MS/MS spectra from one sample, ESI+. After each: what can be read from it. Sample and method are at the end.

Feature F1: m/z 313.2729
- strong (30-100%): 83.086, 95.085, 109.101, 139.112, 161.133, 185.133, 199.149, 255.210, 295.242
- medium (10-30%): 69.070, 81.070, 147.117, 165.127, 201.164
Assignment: Likely formula C19H36O3 ([M+H]+, ion C19H37O3+). Estimated probability 0.72. RT = 8.1 min.
Peak formulas, by exact mass: 165.127: C11H17O+; 161.133: C12H17+; 147.117: C11H15+; 139.112: C9H15O+; 109.101: C8H13+; 95.085: C7H11+; 83.086: C6H11+; 81.070: C6H9+; 69.070: C5H9+

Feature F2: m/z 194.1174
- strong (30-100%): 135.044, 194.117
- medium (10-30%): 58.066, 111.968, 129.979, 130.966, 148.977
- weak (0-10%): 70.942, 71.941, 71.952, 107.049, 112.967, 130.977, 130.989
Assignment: [M]+ of C11H16NO2; best candidate, uncertain: (4-carboxyphenyl)methyl-trimethylazanium, C[N+](C)(C)Cc1ccc(C(=O)O)cc1. Estimated probability 0.53. RT = 7.7 min.
Ranked candidates for C11H16NO2 [M]+: (4-carboxyphenyl)methyl-trimethylazanium, C[N+](C)(C)Cc1ccc(C(=O)O)cc1, p=0.53; not listed, p=0.47
Peak formulas, by exact mass: 194.117: precursor; 135.044: C8H7O2+ (loss of C3H9N); 58.066: C3H8N+

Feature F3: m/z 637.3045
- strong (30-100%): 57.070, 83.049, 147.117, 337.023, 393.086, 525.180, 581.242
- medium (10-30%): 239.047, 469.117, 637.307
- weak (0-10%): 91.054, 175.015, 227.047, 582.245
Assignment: Best ion formula, uncertain: C33H51O8P2+. Estimated probability 0.66. RT = 8.1 min.
Ranked candidates for C33H50O8P2 [M+H]+: CC(C)(C)c1ccc(OP2(=O)OCC3(CO2)COP(=O)(Oc2ccc(C(C)(C)C)cc2C(C)(C)C)OC3)c(C(C)(C)C)c1, p=0.49; not listed, p=0.51
Peak formulas, by exact mass: 637.307: precursor; 581.242: C29H43O8P2+ (loss of C4H8); 525.180: C25H35O8P2+; 469.117: C21H27O8P2+; 393.086: C15H23O8P2+; 337.023: C11H15O8P2+; 239.047: C11H12O4P+; 227.047: C10H12O4P+; 175.015: C6H8O4P+; 147.117: C11H15+; 91.054: C7H7+; 83.049: C5H7O+; 57.070: C4H9+

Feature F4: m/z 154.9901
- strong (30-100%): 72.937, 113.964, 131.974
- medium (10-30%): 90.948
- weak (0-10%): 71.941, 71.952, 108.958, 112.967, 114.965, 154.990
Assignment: Likely inorganic or metal-containing ion. Estimated probability 0.80. RT = 7.8 min

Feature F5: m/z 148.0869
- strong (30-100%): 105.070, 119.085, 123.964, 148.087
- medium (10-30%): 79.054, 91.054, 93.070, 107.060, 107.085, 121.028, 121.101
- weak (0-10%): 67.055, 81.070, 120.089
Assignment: Ion formula C8H10N3+; adduct and structure open. RT = 7.9 min

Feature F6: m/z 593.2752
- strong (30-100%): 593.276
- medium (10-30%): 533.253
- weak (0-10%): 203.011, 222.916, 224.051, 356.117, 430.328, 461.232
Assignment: Losses from the precursor: C2H4O2 to 533.253, C5H8O4 to 461.232. RT = 8.2 min

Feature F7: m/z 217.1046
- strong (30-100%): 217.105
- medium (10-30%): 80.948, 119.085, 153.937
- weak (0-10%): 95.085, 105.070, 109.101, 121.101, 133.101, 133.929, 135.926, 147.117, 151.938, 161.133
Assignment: Likely inorganic or metal-containing ion. This scan alone may not settle the call. Estimated probability 0.78. RT = 8.0 min

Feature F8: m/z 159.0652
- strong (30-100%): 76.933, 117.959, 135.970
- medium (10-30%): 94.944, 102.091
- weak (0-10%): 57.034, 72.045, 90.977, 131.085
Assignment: Likely inorganic or metal-containing ion. Estimated probability 0.80. RT = 7.7 min

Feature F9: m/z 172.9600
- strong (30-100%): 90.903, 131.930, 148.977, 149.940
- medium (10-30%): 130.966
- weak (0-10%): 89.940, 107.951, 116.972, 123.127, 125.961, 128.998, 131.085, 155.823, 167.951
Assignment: Likely inorganic or metal-containing ion. Estimated probability 0.80. RT = 8.1 min

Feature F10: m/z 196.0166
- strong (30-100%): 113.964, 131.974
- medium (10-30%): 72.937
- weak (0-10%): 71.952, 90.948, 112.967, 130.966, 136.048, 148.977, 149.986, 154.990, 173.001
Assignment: Likely inorganic or metal-containing ion. Estimated probability 0.80. RT = 8.1 min

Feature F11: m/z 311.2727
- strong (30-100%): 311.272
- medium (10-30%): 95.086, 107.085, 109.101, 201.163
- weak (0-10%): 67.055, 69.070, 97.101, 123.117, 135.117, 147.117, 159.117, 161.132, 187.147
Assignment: Best ion formula, uncertain: C23H35+. This scan alone may not settle the call. Estimated probability 0.73. RT = 8.0 min.
Peak formulas, by exact mass: 311.272: precursor; 201.163: C15H21+; 187.147: C14H19+; 161.132: C12H17+; 159.117: C12H15+; 147.117: C11H15+; 135.117: C10H15+; 123.117: C9H15+; 109.101: C8H13+; 107.085: C8H11+; 97.101: C7H13+; 95.086: C7H11+; 69.070: C5H9+; 67.055: C5H7+

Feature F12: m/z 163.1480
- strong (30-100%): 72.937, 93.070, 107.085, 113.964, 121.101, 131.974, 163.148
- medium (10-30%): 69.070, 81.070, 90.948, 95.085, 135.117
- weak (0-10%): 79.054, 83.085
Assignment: Ion formula C12H19+; adduct and structure open. Estimated probability 0.99. RT = 8.0 min.
Peak formulas, by exact mass: 163.148: precursor; 135.117: C10H15+ (loss of C2H4); 121.101: C9H13+ (loss of C3H6); 107.085: C8H11+ (loss of C4H8); 95.085: C7H11+ (loss of C5H8); 93.070: C7H9+ (loss of C5H10); 83.085: C6H11+ (loss of C6H8); 81.070: C6H9+ (loss of C6H10); 79.054: C6H7+ (loss of C6H12); 69.070: C5H9+ (loss of C7H10)

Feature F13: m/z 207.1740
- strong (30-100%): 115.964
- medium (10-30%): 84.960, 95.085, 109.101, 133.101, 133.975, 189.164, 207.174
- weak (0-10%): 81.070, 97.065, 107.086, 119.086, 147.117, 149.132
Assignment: Likely formula C14H22O ([M+H]+, ion C14H23O+). Much of the strong signal is not assigned to this ion. RT = 8.0 min

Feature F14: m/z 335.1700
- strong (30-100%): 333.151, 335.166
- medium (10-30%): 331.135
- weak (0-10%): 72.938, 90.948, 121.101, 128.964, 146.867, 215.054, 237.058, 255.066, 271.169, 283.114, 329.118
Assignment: Fragments with one fitting formula: 121.101 C9H13+. RT = 7.9 min

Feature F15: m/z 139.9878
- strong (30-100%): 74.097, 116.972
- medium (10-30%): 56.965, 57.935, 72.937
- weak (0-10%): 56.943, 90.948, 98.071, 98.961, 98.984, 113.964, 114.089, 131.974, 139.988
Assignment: Likely inorganic or metal-containing ion. This scan alone may not settle the call. Estimated probability 0.78. RT = 8.0 min

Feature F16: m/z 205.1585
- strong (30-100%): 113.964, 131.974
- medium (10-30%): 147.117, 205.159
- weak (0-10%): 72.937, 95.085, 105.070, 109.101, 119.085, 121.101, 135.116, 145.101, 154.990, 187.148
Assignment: Ion formula C14H21O+; adduct and structure open. Much of the strong signal is not assigned to this ion. RT = 8.1 min

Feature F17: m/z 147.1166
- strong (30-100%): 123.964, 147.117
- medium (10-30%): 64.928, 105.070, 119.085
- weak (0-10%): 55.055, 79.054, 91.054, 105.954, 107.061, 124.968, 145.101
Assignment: Best ion formula, uncertain: C11H15+. Much of the strong signal is not assigned to this ion. RT = 8.1 min

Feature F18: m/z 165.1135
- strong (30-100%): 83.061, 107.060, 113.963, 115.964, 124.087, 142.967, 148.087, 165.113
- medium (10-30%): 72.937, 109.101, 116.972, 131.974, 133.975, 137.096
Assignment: Best ion formula, uncertain: C8H13N4+. RT = 8.0 min

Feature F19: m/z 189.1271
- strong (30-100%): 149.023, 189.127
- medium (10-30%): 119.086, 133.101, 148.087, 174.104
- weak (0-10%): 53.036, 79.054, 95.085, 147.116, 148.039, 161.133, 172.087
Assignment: Best ion formula, uncertain: C13H17O+. Estimated probability 0.81. RT = 7.8 min.
Peak formulas, by exact mass: 189.127: precursor; 174.104: C12H14O+•; 161.133: C12H17+ (loss of CO); 147.116: C11H15+ (loss of C2H2O); 133.101: C10H13+ (loss of C3H4O); 119.086: C9H11+ (loss of C4H6O); 95.085: C7H11+ (loss of C6H6O); 79.054: C6H7+

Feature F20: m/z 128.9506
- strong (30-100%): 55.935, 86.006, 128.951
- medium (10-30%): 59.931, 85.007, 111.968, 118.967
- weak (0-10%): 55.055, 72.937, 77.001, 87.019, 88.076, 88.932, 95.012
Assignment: Likely inorganic or metal-containing ion. This scan alone may not settle the call. Estimated probability 0.78. RT = 8.0 min

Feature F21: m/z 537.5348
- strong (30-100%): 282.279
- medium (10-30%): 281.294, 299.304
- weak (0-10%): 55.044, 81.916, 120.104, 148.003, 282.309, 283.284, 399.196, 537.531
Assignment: [M+H]+ of C34H68N2O2; a weak lead is N-[2-(hexadecanoylamino)ethyl]hexadecanamide, CCCCCCCCCCCCCCCC(=O)NCCNC(=O)CCCCCCCCCCCCCCC or something close to it. Class: Fatty Acyls. Estimated probability 0.68. RT = 7.9 min.
Ranked candidates for C34H68N2O2 [M+H]+: N-[2-(hexadecanoylamino)ethyl]hexadecanamide, CCCCCCCCCCCCCCCC(=O)NCCNC(=O)CCCCCCCCCCCCCCC, p=0.68; not listed, p=0.32
Peak formulas, by exact mass: 537.531: precursor; 299.304: C18H39N2O+; 282.279: C18H36NO+; 281.294: C18H37N2+

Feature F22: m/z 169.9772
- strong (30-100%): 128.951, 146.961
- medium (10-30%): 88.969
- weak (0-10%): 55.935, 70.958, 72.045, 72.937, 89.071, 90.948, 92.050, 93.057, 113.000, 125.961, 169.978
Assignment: Likely inorganic or metal-containing ion. Estimated probability 0.80. RT = 7.7 min

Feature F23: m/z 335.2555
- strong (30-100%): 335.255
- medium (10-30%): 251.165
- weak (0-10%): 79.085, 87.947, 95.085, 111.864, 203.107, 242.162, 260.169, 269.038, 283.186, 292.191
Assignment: Best ion formula, uncertain: C17H31N6O+. This scan alone may not settle the call. RT = 8.1 min

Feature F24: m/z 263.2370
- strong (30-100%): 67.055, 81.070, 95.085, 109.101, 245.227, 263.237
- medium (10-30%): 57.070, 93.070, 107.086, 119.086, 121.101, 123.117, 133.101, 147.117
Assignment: Ion formula C18H31O+; adduct and structure open. Class: Fatty Acyls. Estimated probability 1.00. RT = 8.1 min.
Peak formulas, by exact mass: 263.237: precursor; 245.227: C18H29+ (loss of H2O); 147.117: C11H15+; 133.101: C10H13+; 123.117: C9H15+; 121.101: C9H13+; 119.086: C9H11+; 109.101: C8H13+; 107.086: C8H11+; 95.085: C7H11+; 93.070: C7H9+; 81.070: C6H9+; 67.055: C5H7+; 57.070: C4H9+

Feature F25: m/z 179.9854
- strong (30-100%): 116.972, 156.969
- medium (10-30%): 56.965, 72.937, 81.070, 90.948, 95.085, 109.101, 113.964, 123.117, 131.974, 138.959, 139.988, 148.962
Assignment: Reads as iron adduct ion (FeC5H6N3O+). Estimated probability 0.97. RT = 8.0 min

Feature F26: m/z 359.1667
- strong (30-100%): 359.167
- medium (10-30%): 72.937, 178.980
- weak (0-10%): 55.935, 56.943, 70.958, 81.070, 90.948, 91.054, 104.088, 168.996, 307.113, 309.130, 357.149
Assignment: Reads as iron adduct ion (FeC17H34NOCl+). This scan alone may not settle the call. Estimated probability 0.73. RT = 7.8 min

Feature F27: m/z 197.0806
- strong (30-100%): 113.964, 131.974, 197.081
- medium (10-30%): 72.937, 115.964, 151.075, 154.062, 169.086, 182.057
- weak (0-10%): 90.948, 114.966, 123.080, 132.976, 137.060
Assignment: Likely formula C10H12O4 ([M+H]+, ion C10H13O4+). Much of the strong signal is not assigned to this ion. RT = 7.7 min

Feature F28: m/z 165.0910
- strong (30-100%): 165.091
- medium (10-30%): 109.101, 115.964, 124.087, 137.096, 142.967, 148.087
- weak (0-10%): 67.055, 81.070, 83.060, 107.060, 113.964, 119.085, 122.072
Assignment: [M+H]+ of C10H12O2; best candidate, uncertain: Duroquinone, CC1=C(C)C(=O)C(C)=C(C)C1=O. RT = 7.8 min

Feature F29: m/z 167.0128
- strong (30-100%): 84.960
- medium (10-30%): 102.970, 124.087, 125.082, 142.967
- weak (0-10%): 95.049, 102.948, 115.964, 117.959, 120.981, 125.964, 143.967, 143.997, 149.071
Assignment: Likely inorganic or metal-containing ion. Estimated probability 0.80. RT = 7.8 min

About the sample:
Organism: Mus musculus
MS platform: Q Exactive
Preparation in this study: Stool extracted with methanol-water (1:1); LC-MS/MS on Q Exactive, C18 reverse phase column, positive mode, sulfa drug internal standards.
Sleep: sleep deprivation
Strain: C57BL/6N
Treatment: MV
Method: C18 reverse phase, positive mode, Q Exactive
Material: stool
Time: post stress
Extract: methanol-water (1:1)
Latitude and longitude as deposited: 42.06 N, 87.67 W
Project: ONR Primary - Stool
